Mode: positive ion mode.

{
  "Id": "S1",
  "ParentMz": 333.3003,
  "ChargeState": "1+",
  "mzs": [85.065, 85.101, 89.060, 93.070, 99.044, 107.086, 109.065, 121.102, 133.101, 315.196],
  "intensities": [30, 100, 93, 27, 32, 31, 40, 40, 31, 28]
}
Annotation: Tentatively 2-[2-(2-tridecoxyethoxy)ethoxy]ethanol, CCCCCCCCCCCCCOCCOCCOCCO or a related isomer (C19H40O4, [M+H]+). This scan alone may not settle the call. RT 11.3 min.
Structure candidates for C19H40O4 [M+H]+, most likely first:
- 2-[2-(2-tridecoxyethoxy)ethoxy]ethanol, CCCCCCCCCCCCCOCCOCCOCCO, p=16%
- other, p=84%
Assigned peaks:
- m/z 85.065 C5H9O+
- m/z 85.101 C6H13+
- m/z 93.070 C7H9+
- m/z 99.044 C5H7O2+
- m/z 107.086 C8H11+
- m/z 109.065 C7H9O+

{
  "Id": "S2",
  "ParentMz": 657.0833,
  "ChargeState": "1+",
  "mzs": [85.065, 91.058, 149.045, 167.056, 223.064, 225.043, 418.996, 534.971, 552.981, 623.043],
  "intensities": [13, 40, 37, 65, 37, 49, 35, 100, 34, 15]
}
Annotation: By mass alone: 85.065 C5H9O+. RT 11.4 min.

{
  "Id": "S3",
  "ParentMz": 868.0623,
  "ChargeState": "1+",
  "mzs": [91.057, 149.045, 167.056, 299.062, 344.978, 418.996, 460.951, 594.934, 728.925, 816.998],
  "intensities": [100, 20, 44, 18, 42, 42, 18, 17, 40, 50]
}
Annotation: By mass alone: 167.056 C6H7N4O2+. RT 11.9 min.

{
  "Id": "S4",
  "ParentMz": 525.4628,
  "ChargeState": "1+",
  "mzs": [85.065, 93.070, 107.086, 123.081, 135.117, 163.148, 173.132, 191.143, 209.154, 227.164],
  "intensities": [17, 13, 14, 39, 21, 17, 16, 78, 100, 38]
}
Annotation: Tentative composition C31H61N2O4+. Another ion of the same compound would help confirm this. RT 12.0 min.
Assigned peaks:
- m/z 85.065 C5H9O+
- m/z 93.070 C7H9+
- m/z 107.086 C8H11+
- m/z 135.117 C10H15+
- m/z 163.148 C12H19+
- m/z 173.132 C13H17+
- m/z 191.143 C13H19O+
- m/z 209.154 C13H21O2+
- m/z 227.164 C13H23O3+

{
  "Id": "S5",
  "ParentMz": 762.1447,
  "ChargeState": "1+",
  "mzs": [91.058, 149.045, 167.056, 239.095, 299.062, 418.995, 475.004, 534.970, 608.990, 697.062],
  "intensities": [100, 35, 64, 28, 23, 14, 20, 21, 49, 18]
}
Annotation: Likely siloxane background ion. RT 12.7 min.

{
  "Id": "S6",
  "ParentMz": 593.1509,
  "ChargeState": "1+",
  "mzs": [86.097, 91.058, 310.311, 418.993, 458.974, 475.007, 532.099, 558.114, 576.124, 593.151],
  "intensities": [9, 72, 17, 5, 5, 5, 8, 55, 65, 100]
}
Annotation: Candidate ion formulas, none certain: C35H26N2NaO4S+ (score 0.79, explains 58%); C31H30ClN2O6S+ (score 0.19, explains 58%). Under C35H26N2NaO4S+: main product ions: 576.124 C35H23NNaO4S+, 532.099 C33H19NNaO3S+, 91.058 C4H11S+, 86.097 C5H12N+. Precursor loses NH3 to 576.124, H2O + NH3 to 558.114. RT 13.1 min.

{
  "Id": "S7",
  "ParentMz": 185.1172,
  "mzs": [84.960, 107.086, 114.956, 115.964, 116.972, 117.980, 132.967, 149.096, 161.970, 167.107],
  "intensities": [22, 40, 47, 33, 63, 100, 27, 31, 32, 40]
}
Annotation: Ion formula C10H17O3+; adduct and structure open. Another ion of the same compound would help confirm this. Much of the strong signal is not assigned to this ion. RT 13.2 min.

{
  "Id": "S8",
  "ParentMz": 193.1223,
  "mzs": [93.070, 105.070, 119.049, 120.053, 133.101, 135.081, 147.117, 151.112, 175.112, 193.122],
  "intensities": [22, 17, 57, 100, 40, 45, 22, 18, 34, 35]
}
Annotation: Ion formula C12H17O2+; adduct and structure open. RT 13.3 min.
Assigned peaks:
- m/z 93.070 C7H9+
- m/z 105.070 C8H9+ (C4H8O2 lost)
- m/z 119.049 C8H7O+ (C4H10O lost)
- m/z 147.117 C11H15+ (CH2O2 lost)
- m/z 175.112 C12H15O+ (H2O lost)
- m/z 193.122 precursor

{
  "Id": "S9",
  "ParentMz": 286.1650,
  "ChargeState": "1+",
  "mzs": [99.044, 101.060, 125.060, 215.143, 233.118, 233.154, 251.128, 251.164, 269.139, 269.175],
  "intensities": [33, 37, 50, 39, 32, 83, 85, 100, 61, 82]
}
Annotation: Likely formula C14H20O5 ([M+NH4]+, ion C14H24NO5+). RT 13.3 min.
Assigned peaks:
- m/z 99.044 C5H7O2+
- m/z 101.060 C5H9O2+
- m/z 233.118 C14H17O3+ (2 H2O + NH3 lost)
- m/z 251.128 C14H19O4+ (H2O + NH3 lost)
- m/z 269.139 C14H21O5+ (NH3 lost)

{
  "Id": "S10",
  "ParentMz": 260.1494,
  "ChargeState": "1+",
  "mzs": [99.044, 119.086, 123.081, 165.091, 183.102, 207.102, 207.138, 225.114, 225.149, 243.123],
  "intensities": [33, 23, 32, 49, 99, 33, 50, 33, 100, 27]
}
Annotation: Likely formula C12H18O5 ([M+NH4]+, ion C12H22NO5+). RT 14.1 min.
Assigned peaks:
- m/z 99.044 C5H7O2+
- m/z 119.086 C9H11+
- m/z 183.102 C10H15O3+ (C2H7NO2 lost)
- m/z 207.102 C12H15O3+ (2 H2O + NH3 lost)
- m/z 243.123 C12H19O5+ (NH3 lost)

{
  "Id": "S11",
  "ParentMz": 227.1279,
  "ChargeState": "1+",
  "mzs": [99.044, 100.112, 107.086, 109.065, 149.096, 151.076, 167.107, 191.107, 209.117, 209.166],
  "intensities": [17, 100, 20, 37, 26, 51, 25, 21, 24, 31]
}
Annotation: Ion formula C12H19O4+; adduct and structure open. RT 14.3 min.
Assigned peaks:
- m/z 99.044 C5H7O2+
- m/z 107.086 C8H11+
- m/z 109.065 C7H9O+
- m/z 151.076 C9H11O2+ (C3H8O2 lost)
- m/z 191.107 C12H15O2+ (2 H2O lost)
- m/z 209.117 C12H17O3+ (H2O lost)

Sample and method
Source given for the study: environmental samples
MS platform: Q Exactive
Study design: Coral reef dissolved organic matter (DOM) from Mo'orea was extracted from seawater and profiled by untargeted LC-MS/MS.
Method: Q Exactive LC-MS/MS, PPL extract
Setting: coral reef, Mo'orea
Material: seawater DOM (PPL extract)
Dataset: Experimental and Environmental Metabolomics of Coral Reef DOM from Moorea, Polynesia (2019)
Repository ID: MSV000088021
